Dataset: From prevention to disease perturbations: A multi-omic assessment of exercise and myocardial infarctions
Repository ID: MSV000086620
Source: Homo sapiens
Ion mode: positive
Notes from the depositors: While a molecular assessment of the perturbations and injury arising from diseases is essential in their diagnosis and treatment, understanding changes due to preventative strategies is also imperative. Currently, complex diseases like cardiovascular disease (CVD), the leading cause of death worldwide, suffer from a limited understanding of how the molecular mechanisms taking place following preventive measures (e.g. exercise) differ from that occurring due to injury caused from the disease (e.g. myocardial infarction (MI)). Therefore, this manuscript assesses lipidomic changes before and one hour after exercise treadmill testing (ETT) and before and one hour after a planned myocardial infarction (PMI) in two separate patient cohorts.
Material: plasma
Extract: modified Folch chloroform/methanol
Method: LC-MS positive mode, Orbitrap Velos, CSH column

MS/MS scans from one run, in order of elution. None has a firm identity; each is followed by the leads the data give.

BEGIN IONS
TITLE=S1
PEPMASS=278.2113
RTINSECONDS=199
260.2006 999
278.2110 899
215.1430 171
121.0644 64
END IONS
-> Likely Venlafaxine, COc1ccc(C(CN(C)C)C2(O)CCCCC2)cc1 (C17H27NO2, [M+H]+). Class: Phenol ethers.
Possible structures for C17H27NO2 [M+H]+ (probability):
  Venlafaxine, COc1ccc(C(CN(C)C)C2(O)CCCCC2)cc1: 88%
  other: 12%
Peak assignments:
  121.0644 = C8H9O+
  215.1430 = C15H19O+
  260.2006 = C17H26NO+
  278.2110 = C17H28NO2+ (precursor)

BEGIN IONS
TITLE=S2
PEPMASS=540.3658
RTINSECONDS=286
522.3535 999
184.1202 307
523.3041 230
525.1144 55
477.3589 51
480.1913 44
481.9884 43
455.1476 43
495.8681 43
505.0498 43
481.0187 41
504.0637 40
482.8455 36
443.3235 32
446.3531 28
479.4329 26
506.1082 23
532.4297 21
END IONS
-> Tentatively CCCCCCCCCCCCCCCCCC(=O)OCC(COP(=O)([O-])OCC[N+](C)(C)C)OO or a related isomer (C26H54NO8P, [M+H]+). This scan alone may not settle the call.
Peak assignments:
  522.3535 = C26H53NO7P+

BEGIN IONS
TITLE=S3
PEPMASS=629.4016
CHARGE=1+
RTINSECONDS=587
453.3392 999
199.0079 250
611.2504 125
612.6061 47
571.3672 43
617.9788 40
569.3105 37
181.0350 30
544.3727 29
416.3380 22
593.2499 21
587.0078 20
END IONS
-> The ion is C35H58NaO8+. This scan alone may not settle the call.

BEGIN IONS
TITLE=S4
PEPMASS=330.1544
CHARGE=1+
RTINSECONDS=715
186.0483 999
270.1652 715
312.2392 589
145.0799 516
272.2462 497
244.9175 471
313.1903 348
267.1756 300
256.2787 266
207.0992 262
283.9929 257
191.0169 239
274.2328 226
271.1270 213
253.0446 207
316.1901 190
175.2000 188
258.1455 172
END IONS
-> Unassigned.

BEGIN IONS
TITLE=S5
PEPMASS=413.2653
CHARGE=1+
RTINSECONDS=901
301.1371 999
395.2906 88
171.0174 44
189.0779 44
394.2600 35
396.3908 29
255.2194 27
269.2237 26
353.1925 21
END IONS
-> Ion formula probably C24H38NaO4+.

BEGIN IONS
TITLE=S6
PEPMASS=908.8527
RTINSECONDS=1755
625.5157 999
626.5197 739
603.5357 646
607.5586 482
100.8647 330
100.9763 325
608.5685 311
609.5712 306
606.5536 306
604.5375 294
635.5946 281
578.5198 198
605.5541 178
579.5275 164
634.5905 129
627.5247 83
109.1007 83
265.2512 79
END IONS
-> The ion is C57H112NO6+. The selected precursor is its M+2 isotope peak.
